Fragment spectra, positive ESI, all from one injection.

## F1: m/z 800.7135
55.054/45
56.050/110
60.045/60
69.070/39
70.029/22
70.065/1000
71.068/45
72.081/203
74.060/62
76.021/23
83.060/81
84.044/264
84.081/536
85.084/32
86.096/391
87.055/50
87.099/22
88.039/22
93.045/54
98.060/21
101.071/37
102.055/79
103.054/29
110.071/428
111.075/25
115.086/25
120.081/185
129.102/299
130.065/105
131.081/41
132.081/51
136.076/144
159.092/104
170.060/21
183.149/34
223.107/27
Low-mass fragments fit 159.092 C10H11N2+, 132.081 C9H10N+, 130.065 C9H8N+, 110.071 C5H8N3+, 102.055 C4H8NO2+, 93.045 C5H5N2+, 86.096 C5H12N+, 84.081 C5H10N+, 84.044 C4H6NO+, 83.060 C4H7N2+, 74.060 C3H8NO+, 72.081 C4H10N+, 70.065 C4H8N+, 60.045 C2H6NO+, 56.050 C3H6N+. Often a marker: 110.071 (histidine immonium), 86.096 (leucine or isoleucine immonium), 84.081 (lysine or pipecolate immonium); isomers are possible. Retention 290 s.

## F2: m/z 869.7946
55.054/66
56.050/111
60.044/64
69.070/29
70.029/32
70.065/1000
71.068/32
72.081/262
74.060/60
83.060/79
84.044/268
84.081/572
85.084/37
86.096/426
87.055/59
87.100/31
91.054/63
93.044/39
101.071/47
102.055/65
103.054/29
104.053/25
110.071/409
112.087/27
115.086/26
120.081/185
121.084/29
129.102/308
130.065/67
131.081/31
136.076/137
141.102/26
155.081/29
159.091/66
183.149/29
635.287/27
Low-mass fragments fit 159.091 C10H11N2+, 130.065 C9H8N+, 110.071 C5H8N3+, 102.055 C4H8NO2+, 91.054 C7H7+, 87.055 C3H7N2O+, 86.096 C5H12N+, 84.081 C5H10N+, 84.044 C4H6NO+, 83.060 C4H7N2+, 74.060 C3H8NO+, 72.081 C4H10N+, 70.065 C4H8N+, 60.044 C2H6NO+, 56.050 C3H6N+, 55.054 C4H7+. Often a marker: 110.071 (histidine immonium), 86.096 (leucine or isoleucine immonium), 84.081 (lysine or pipecolate immonium); isomers are possible. Retention 289 s.

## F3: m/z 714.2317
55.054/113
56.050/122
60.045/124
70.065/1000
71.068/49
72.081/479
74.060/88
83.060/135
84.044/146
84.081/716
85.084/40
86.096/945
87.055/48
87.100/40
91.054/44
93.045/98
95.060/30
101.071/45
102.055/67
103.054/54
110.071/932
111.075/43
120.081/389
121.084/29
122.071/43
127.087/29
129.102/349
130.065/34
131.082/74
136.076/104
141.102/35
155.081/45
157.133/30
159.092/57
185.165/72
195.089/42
Low-mass fragments fit 159.092 C10H11N2+, 131.082 C5H11N2O2+, 110.071 C5H8N3+, 103.054 C8H7+, 102.055 C4H8NO2+, 93.045 C5H5N2+, 86.096 C5H12N+, 84.081 C5H10N+, 84.044 C4H6NO+, 83.060 C4H7N2+, 74.060 C3H8NO+, 72.081 C4H10N+, 70.065 C4H8N+, 60.045 C2H6NO+, 56.050 C3H6N+, 55.054 C4H7+. Often a marker: 110.071 (histidine immonium), 86.096 (leucine or isoleucine immonium), 84.081 (lysine or pipecolate immonium); isomers are possible. Retention 290 s.

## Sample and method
Species: Mus musculus
MS platform: Q Exactive
Study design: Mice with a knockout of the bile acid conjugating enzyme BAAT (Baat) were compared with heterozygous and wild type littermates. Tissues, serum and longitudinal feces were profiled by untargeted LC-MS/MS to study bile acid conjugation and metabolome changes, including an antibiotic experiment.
Sample: material: liver; extract: 70% methanol
Data set: BAAT knockout mouse metabolome
